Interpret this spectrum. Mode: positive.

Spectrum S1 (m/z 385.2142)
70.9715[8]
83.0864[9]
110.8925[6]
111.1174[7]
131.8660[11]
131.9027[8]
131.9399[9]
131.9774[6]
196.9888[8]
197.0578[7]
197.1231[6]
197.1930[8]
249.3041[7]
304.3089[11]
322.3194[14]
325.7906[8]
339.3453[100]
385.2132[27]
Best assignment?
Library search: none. No confident formula. Fragments with one fitting formula: 111.1174 C8H15+, 83.0864 C6H11+. Observed at 4.4 min.

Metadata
Organism or sample type: Halapricum desulfurican
Mass spectrometer: Q Exactive
Run details: strain: HSR12-1; material: archaeal cells, intact polar lipids
Title: Lipidome of archaea From Hypersaline Lakes1
